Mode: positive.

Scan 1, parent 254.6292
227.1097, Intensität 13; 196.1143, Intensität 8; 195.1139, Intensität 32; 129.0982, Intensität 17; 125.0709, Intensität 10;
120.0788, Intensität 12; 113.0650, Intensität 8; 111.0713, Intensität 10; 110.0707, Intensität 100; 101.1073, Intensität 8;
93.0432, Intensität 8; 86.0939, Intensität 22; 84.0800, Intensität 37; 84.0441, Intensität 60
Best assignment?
No annotation. tR 1.4 min.

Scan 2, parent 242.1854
225.1591, Intensität 100 "C12H21N2O2+ loss of NH3"; 197.1624, Intensität 53; 169.0947, Intensität 13; 152.1427, Intensität 55 "C10H18N+ loss of C2H6N2O2"; 141.1003, Intensität 49;
129.1034, Intensität 22; 113.1053, Intensität 31; 113.0330, Intensität 18; 110.0710, Intensität 26 "C5H8N3+"; 96.0801, Intensität 30 "C6H10N+";
86.0965, Intensität 66 "C5H12N+"; 85.0391, Intensität 25 "C3H5N2O+"; 84.0801, Intensität 57 "C5H10N+"; 84.0427, Intensität 13
What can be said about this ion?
Ion formula C12H24N3O2+; adduct and structure open. A better scan would help confirm this. tR 1.2 min.
Ranked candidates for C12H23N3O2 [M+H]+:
- 3-(4-aminobutyl)-6-(2-methylpropyl)piperazine-2,5-dione, CC(C)CC1NC(=O)C(CCCCN)NC1=O (0.12)
- none of these (0.88)

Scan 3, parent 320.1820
185.1648, Intensität 17 "C10H21N2O+"; 174.1313, Intensität 9; 173.1278, Intensität 68 "C8H17N2O2+"; 143.1185, Intensität 10 "C7H15N2O+"; 143.0789, Intensität 5;
130.0493, Intensität 8 "C5H8NO3+"; 129.1021, Intensität 8; 110.0716, Intensität 11 "C5H8N3+"; 87.1013, Intensität 8; 87.0562, Intensität 10 "C3H7N2O+";
86.0956, Intensität 100 "C5H12N+"; 86.0604, Intensität 5 "C4H8NO+"; 84.0804, Intensität 12 "C5H10N+"; 84.0442, Intensität 6 "C4H6NO+"
What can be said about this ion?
Ion C13H26N3O6+, likely [M+H]+ of C13H25N3O6; structure open. tR 1.2 min.

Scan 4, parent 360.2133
261.1454, Intensität 6 "C11H21N2O5+ loss of C5H9NO"; 247.1212, Intensität 10 "C14H17NO3+•"; 244.1286, Intensität 6 "C10H18N3O4+"; 189.0859, Intensität 10 "C7H13N2O4+"; 185.1642, Intensität 20 "C10H21N2O+";
148.0603, Intensität 10 "C5H10NO4+"; 129.1030, Intensität 15; 112.0862, Intensität 7 "C5H10N3+"; 110.0691, Intensität 8; 102.0539, Intensität 6;
86.0959, Intensität 100 "C5H12N+"; 86.0589, Intensität 10; 84.0803, Intensität 19 "C5H10N+"; 84.0440, Intensität 9 "C4H6NO+"
What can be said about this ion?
Ion C16H30N3O6+, likely [M+H]+ of C16H29N3O6; structure open. tR 1.5 min.
Ranked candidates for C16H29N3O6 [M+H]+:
- Leu-Val-Glu, CC(C)CC(N)C(=O)NC(C(=O)NC(CCC(=O)O)C(=O)O)C(C)C (0.10)
- Ile-Val-Glu, CCC(C)C(N)C(=O)NC(C(=O)NC(CCC(=O)O)C(=O)O)C(C)C (0.09)
- Val-Ile-Glu, CCC(C)C(NC(=O)C(N)C(C)C)C(=O)NC(CCC(=O)O)C(=O)O (0.08)
- none of these (0.73)

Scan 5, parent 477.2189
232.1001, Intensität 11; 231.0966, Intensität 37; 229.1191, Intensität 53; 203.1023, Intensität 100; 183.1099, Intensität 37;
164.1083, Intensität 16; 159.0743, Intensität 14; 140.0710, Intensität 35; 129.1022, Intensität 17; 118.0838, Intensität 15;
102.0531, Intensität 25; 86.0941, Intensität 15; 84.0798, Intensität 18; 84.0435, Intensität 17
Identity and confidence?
Likely magnesium adduct ion: MgC15H39N3O10S+. tR 1.4 min.

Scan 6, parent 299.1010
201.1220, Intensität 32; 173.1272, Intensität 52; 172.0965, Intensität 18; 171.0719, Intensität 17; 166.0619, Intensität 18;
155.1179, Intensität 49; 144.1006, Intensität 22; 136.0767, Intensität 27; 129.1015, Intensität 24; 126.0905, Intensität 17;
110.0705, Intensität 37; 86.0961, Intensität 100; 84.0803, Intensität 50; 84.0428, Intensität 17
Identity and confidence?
By mass alone: 110.0705 C5H8N3+, 86.0961 C5H12N+, 84.0803 C5H10N+. tR 1.4 min.

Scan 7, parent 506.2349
422.1928, Intensität 36 "C20H28N3O7+ loss of CH8O4"; 355.1516, Intensität 40 "C16H23N2O7+"; 309.1460, Intensität 44 "C15H21N2O5+"; 307.1284, Intensität 67; 281.1457, Intensität 25;
280.1358, Intensität 23; 279.1313, Intensität 100; 234.1329, Intensität 22 "C10H20NO5+"; 230.1336, Intensität 22; 216.1218, Intensität 91 "C10H18NO4+";
182.1163, Intensität 23; 180.0650, Intensität 28 "C9H10NO3+"; 171.0731, Intensität 21; 116.0702, Intensität 42 "C5H10NO2+"
Annotation?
Ion C21H36N3O11+, likely [M+H]+ of C21H35N3O11; structure open. tR 1.3 min.
Ranked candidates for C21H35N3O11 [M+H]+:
- CC(C)C(NCC(=O)C(O)C(O)C(O)CO)C(=O)NC(CCC(=O)O)C(=O)N1CCCC1C(=O)O (in silico) (0.13)
- none of these (0.87)

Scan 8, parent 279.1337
158.0249, Intensität 9; 137.0787, Intensität 13; 136.0750, Intensität 100 "C8H10NO+"; 129.1004, Intensität 6; 120.0798, Intensität 11 "C8H10N+";
119.0477, Intensität 30; 117.0758, Intensität 5; 116.0697, Intensität 32 "C5H10NO2+"; 110.0690, Intensität 12; 100.0192, Intensität 10;
91.0533, Intensität 28 "C7H7+"; 86.0954, Intensität 10; 84.0808, Intensität 9 "C5H10N+"; 84.0450, Intensität 5 "C4H6NO+"
Annotation?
Ion C14H19N2O4+, likely [M+H]+ of C14H18N2O4; structure open. A better scan would help confirm this. tR 1.5 min.

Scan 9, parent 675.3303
675.3304, Intensität 100 "C27H47N8O12+ precursor"; 659.3110, Intensität 5 "C27H45N7O12+•"; 658.2981, Intensität 16; 657.3189, Intensität 3 "C27H45N8O11+ loss of H2O"; 547.3052, Intensität 3;
546.2810, Intensität 11; 528.2778, Intensität 6; 500.2911, Intensität 4 "C19H42N5O10+"; 370.1777, Intensität 4; 259.0895, Intensität 4;
241.1281, Intensität 7; 227.1026, Intensität 4; 152.0559, Intensität 4; 112.0847, Intensität 5
What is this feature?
Ion C27H47N8O12+, likely [M+H]+ of C27H46N8O12; structure open. A better scan would help confirm this. tR 1.3 min.
Ranked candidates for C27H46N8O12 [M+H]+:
- CC(C)CC(NC(=O)C(CCC(=O)O)NC(=O)C(N)CCCN=C(N)N)C(=O)NC(CCC(=O)O)C(=O)NC(CCC(=O)O)C(=O)O (0.12)
- CCC(C)C(NC(=O)C(CCC(=O)O)NC(=O)C(N)CCCNC(=N)N)C(=O)NC(CCC(=O)O)C(=O)NC(CCC(=O)O)C(=O)O (in silico) (0.03)
- none of these (0.85)

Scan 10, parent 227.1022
209.0912, Intensität 24 "C10H13N2O3+ loss of H2O"; 184.0433, Intensität 12; 181.0961, Intensität 100 "C9H13N2O2+ loss of CH2O2"; 153.1017, Intensität 19 "C8H13N2O+ loss of C2H2O3"; 140.0693, Intensität 9;
129.1042, Intensität 9; 126.0541, Intensität 9 "C6H8NO2+"; 125.0701, Intensität 31 "C6H9N2O+"; 120.0817, Intensität 9 "C8H10N+"; 116.0692, Intensität 25;
115.0198, Intensität 10; 110.0708, Intensität 18; 84.0796, Intensität 18; 84.0433, Intensität 63
What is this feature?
Ion C10H15N2O4+, likely [M+H]+ of C10H14N2O4; structure open. A better scan would help confirm this. tR 1.4 min.

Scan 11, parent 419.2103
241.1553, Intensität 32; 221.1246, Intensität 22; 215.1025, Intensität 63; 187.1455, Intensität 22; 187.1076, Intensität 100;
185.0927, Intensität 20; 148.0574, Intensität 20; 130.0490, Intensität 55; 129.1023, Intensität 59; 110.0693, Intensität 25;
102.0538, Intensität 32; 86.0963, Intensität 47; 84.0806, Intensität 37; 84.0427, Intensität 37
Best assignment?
By mass alone: 130.0490 C5H8NO3+, 86.0963 C5H12N+, 84.0806 C5H10N+. tR 1.3 min.

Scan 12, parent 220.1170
184.0960, Intensität 10 "C9H14NO3+ loss of 2 H2O"; 158.0562, Intensität 6; 156.0733, Intensität 10; 154.9447, Intensität 7; 132.0446, Intensität 14 "C8H6NO+ loss of CH12O4";
130.0661, Intensität 14 "C9H8N+ loss of H10O5"; 124.0753, Intensität 14 "C7H10NO+ loss of C2H8O4"; 120.0800, Intensität 100 "C8H10N+"; 110.0721, Intensität 27; 107.0487, Intensität 9 "C7H7O+";
103.0511, Intensität 13; 95.0474, Intensität 7; 86.0962, Intensität 23 "C5H12N+"; 85.0670, Intensität 13
Best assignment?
Ion formula C9H18NO5+; adduct and structure open. A better scan would help confirm this. tR 1.3 min.

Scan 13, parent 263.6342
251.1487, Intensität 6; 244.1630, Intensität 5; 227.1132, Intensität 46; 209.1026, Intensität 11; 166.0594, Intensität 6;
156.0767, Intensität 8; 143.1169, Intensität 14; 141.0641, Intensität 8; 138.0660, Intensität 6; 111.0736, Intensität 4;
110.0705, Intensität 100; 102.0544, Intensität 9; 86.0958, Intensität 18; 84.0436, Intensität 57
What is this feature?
No confident match or formula. tR 1.4 min.

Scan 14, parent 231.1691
208.9512, Intensität 6; 184.0415, Intensität 12; 166.0676, Intensität 7; 140.0697, Intensität 9; 130.0619, Intensität 9;
126.0566, Intensität 9; 112.0839, Intensität 5; 110.0690, Intensität 15; 93.0441, Intensität 5 "C5H5N2+"; 86.0956, Intensität 47 "C5H12N+";
86.0285, Intensität 6; 85.0278, Intensität 100 "C4H5O2+"; 84.0794, Intensität 14; 84.0419, Intensität 11
What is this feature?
Ion C11H23N2O3+, likely [M+H]+ of C11H22N2O3; structure open. A better scan would help confirm this. tR 1.5 min.

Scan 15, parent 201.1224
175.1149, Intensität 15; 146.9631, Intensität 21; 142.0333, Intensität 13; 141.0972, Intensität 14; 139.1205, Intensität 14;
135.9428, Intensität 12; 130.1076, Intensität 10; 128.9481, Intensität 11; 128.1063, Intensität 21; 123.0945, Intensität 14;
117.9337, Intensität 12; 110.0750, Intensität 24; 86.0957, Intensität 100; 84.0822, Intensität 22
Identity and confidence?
Ion formula probably C9H17N2O3+. A better scan would help confirm this. tR 1.4 min.

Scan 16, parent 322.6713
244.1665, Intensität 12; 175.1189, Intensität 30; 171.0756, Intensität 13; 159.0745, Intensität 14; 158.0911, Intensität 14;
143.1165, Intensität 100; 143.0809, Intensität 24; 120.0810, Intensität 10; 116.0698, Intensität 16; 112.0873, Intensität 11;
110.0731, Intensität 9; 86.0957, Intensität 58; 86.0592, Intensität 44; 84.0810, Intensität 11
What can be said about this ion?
By mass alone: 120.0810 C8H10N+, 116.0698 C5H10NO2+, 86.0957 C5H12N+, 86.0592 C4H8NO+, 84.0810 C5H10N+. tR 1.4 min.

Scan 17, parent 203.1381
177.0651, Intensität 10; 164.9960, Intensität 11; 161.1055, Intensität 11; 134.0634, Intensität 12; 133.1023, Intensität 18;
129.1002, Intensität 23; 120.0805, Intensität 13 "C8H10N+ loss of CH9NO3"; 114.0996, Intensität 13; 110.0703, Intensität 35; 109.0747, Intensität 9;
86.0960, Intensität 100 "C5H12N+"; 84.0800, Intensität 52 "C5H10N+"; 82.0313, Intensität 10; 81.0337, Intensität 13 "C5H5O+"
Best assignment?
Ion C9H19N2O3+, likely [M+H]+ of C9H18N2O3; structure open. Class: Carboxylic acids and derivatives. A better scan would help confirm this. tR 1.2 min.
Ranked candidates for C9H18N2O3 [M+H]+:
- Ala-Ile, CCC(C)C(NC(=O)C(C)N)C(=O)O (0.07)
- Leu-ala, CC(C)CC(N)C(=O)NC(C)C(=O)O (0.04)
- Ala-Leu, CC(C)CC(NC(=O)C(C)N)C(=O)O (0.03)
- H-Beta-Ala-Leu-OH, CC(C)CC(NC(=O)CCN)C(=O)O (0.03)
- none of these (0.83)

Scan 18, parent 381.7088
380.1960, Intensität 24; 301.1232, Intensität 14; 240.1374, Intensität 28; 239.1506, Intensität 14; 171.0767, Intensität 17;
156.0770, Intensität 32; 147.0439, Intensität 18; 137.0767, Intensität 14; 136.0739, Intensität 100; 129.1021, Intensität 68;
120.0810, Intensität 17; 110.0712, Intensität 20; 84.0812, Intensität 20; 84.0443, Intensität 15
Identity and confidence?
By mass alone: 120.0810 C8H10N+, 84.0812 C5H10N+, 84.0443 C4H6NO+. tR 1.5 min.

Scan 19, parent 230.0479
230.0485, Intensität 22 "C9H12NO4S+ precursor"; 184.0432, Intensität 100 "C8H10NO2S+ loss of CH2O2"; 140.0700, Intensität 51 "C7H10NO2+ loss of C2H2O2S"; 138.0367, Intensität 21 "C7H8NS+ loss of C2H4O4"; 126.0546, Intensität 73 "C6H8NO2+";
124.0746, Intensität 17; 115.0198, Intensität 27; 110.0685, Intensität 18; 104.9992, Intensität 16; 100.0206, Intensität 50 "C4H6NS+";
86.0946, Intensität 54; 85.0277, Intensität 85 "C4H5O2+"; 84.0810, Intensität 41 "C5H10N+"; 84.0438, Intensität 17 "C4H6NO+"
Identity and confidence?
Ion C9H12NO4S+, likely [M+H]+ of C9H11NO4S; structure open. Class: Carboxylic acids and derivatives. tR 1.4 min.

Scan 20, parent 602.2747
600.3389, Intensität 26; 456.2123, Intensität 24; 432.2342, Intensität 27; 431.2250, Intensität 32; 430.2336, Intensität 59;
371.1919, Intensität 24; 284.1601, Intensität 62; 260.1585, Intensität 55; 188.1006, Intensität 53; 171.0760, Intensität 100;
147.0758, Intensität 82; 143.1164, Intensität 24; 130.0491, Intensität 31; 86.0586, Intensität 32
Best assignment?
By mass alone: 171.0760 C7H11N2O3+, 147.0758 C5H11N2O3+, 130.0491 C5H8NO3+. tR 1.5 min.

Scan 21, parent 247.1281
201.1230, Intensität 25 "C9H17N2O3+ loss of CH2O2"; 181.0968, Intensität 77 "C9H13N2O2+ loss of CH6O3"; 166.0851, Intensität 30; 156.0998, Intensität 32; 141.1018, Intensität 63 "C7H13N2O+";
129.1005, Intensität 27; 113.1065, Intensität 18 "C6H13N2+"; 110.0701, Intensität 32; 110.0223, Intensität 52; 88.0390, Intensität 31 "C3H6NO2+";
86.0960, Intensität 100 "C5H12N+"; 85.0413, Intensität 25; 84.0805, Intensität 56 "C5H10N+"; 84.0433, Intensität 38
Identity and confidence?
Likely aspartylleucine, CC(C)CC(NC(=O)C(N)CC(=O)O)C(=O)O or a close isomer (C10H18N2O5, [M+H]+). Class: Carboxylic acids and derivatives. tR 1.2 min.
Ranked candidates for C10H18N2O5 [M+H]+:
- aspartylleucine, CC(C)CC(NC(=O)C(N)CC(=O)O)C(=O)O (0.36)
- Asp-Ile, CCC(C)C(NC(=O)C(N)CC(=O)O)C(=O)O (0.04)
- none of these (0.60)

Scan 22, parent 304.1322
247.1108, Intensität 37 "C10H19N2O3S+ loss of C2H3NO"; 227.1097, Intensität 19; 215.0856, Intensität 33 "C9H15N2O2S+ loss of C3H7NO2"; 201.1238, Intensität 23 "C9H17N2O3+"; 187.1428, Intensität 69;
155.0824, Intensität 25 "C7H11N2O2+"; 152.0561, Intensität 60; 136.0636, Intensität 30 "C7H8N2O+•"; 135.0292, Intensität 29; 129.1015, Intensität 36;
127.0862, Intensität 75 "C6H11N2O+"; 110.0701, Intensität 48; 86.0956, Intensität 100 "C5H12N+"; 84.0803, Intensität 37 "C5H10N+"
Which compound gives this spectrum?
Ion C12H22N3O4S+, likely [M+H]+ of C12H21N3O4S; structure open. tR 1.2 min.
Ranked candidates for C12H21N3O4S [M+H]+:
- Gly-Pro-Met, CSCCC(NC(=O)C1CCCN1C(=O)CN)C(=O)O (0.19)
- none of these (0.81)

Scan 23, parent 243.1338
225.1588, Intensität 80; 197.1648, Intensität 51; 152.1420, Intensität 29; 142.1048, Intensität 12; 141.1016, Intensität 100 "C7H13N2O+";
129.1022, Intensität 31; 113.1067, Intensität 80 "C6H13N2+"; 113.0325, Intensität 15; 112.0754, Intensität 30 "C6H10NO+"; 87.0981, Intensität 12;
86.0956, Intensität 73 "C5H12N+"; 85.0381, Intensität 19; 84.0806, Intensität 77 "C5H10N+"; 84.0436, Intensität 15 "C4H6NO+"
Identity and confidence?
Ion C11H19N2O4+, likely [M+H]+ of C11H18N2O4; structure open. tR 1.4 min.

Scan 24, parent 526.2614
526.2615, Intensität 12 "C22H36N7O8+ precursor"; 508.2564, Intensität 21; 440.2021, Intensität 10; 437.2191, Intensität 20 "C22H27N7O3+•"; 409.2187, Intensität 10 "C18H29N6O5+";
327.1160, Intensität 12 "C12H17N5O6+•"; 244.1655, Intensität 12 "C11H22N3O3+"; 228.1187, Intensität 11; 227.1133, Intensität 83; 217.1156, Intensität 13;
209.1013, Intensität 17 "C8H17O6+"; 111.0756, Intensität 13; 110.0701, Intensität 100; 86.0960, Intensität 21 "C5H12N+"
Which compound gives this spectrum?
Ion formula C22H36N7O8+; adduct and structure open. tR 1.4 min.

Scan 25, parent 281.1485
207.1204, Intensität 13; 165.0547, Intensität 25 "C9H9O3+"; 163.0860, Intensität 12 "C9H11N2O+"; 146.0606, Intensität 16 "C9H8NO+"; 137.0786, Intensität 12;
136.0740, Intensität 100; 129.1016, Intensität 18; 120.0751, Intensität 21; 119.0488, Intensität 16 "C8H7O+"; 110.0712, Intensität 51;
107.0487, Intensität 36 "C7H7O+"; 97.0743, Intensität 19; 86.0950, Intensität 20; 84.0791, Intensität 36
Annotation?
Ion C14H21N2O4+, likely [M+H]+ of C14H20N2O4; structure open. A better scan would help confirm this. tR 1.3 min.

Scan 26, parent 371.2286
371.2285, Intensität 35 "C17H31N4O5+ precursor"; 227.1092, Intensität 17; 198.1303, Intensität 26; 197.1272, Intensität 66 "C10H17N2O2+"; 181.1117, Intensität 16;
175.1208, Intensität 18; 147.1130, Intensität 44 "C6H15N2O2+"; 136.0740, Intensität 17 "C6H8N4+•"; 130.0853, Intensität 36; 129.1009, Intensität 45;
110.0730, Intensität 34; 86.0963, Intensität 59 "C5H12N+"; 85.0271, Intensität 18; 84.0796, Intensität 100
Identity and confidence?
Ion formula probably C17H31N4O5+. A better scan would help confirm this. tR 1.5 min.

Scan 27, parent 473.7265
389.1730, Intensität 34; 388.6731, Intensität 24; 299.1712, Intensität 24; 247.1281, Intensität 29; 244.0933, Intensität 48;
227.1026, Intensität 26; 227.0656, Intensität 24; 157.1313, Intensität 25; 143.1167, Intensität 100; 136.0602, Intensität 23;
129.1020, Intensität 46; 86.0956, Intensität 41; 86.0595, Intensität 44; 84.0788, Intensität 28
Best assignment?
By mass alone: 86.0956 C5H12N+, 86.0595 C4H8NO+. tR 1.3 min.

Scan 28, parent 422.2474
369.1976, Intensität 22; 260.1960, Intensität 26 "C12H26N3O3+"; 246.1332, Intensität 17 "C11H20NO5+"; 243.1684, Intensität 17; 241.1541, Intensität 100 "C12H21N2O3+";
221.1258, Intensität 61; 195.1505, Intensität 50; 187.1093, Intensität 19 "C11H13N3+•"; 129.1016, Intensität 54; 126.0900, Intensität 26;
86.0949, Intensität 42; 84.0788, Intensität 28; 84.0437, Intensität 19 "C4H6NO+"; 82.0649, Intensität 16 "C5H8N+"
Best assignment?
Ion formula probably C18H36N3O8+. A better scan would help confirm this. tR 1.2 min.

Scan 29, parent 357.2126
258.1463, Intensität 21; 244.1275, Intensität 37; 189.0858, Intensität 83; 187.1042, Intensität 21; 181.0956, Intensität 16;
147.0783, Intensität 32 "C8H9N3+•"; 143.1175, Intensität 19 "C7H15N2O+"; 130.0494, Intensität 22 "C5H8NO3+"; 129.1016, Intensität 100; 102.0549, Intensität 23 "C4H8NO2+";
86.0955, Intensität 85 "C5H12N+"; 86.0599, Intensität 28 "C4H8NO+"; 84.0807, Intensität 100 "C5H10N+"; 84.0426, Intensität 23
Which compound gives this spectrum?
[M+H]+ of C16H28N4O5; a weak lead is Ile-Pro-Gln, CCC(C)C(N)C(=O)N1CCCC1C(=O)NC(CCC(N)=O)C(=O)O or something close to it. A better scan would help confirm this. tR 1.4 min.
Ranked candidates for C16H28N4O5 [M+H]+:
- Ile-Pro-Gln, CCC(C)C(N)C(=O)N1CCCC1C(=O)NC(CCC(N)=O)C(=O)O (0.31)
- Leu-Pro-Gln, CC(C)CC(N)C(=O)N1CCCC1C(=O)NC(CCC(N)=O)C(=O)O (0.16)
- none of these (0.53)

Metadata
Species: Cutibacterium acnes
Mass spectrometer: maXis
Preparation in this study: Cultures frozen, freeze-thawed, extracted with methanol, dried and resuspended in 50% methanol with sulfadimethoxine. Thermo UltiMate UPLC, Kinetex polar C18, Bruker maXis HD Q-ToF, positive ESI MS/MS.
Material: bacterial culture
Method: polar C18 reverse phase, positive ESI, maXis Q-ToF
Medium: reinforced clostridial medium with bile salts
Time: 72 h anaerobic incubation
Extract: methanol
Strain: Propionibacterium acnes HL053PA1
Study: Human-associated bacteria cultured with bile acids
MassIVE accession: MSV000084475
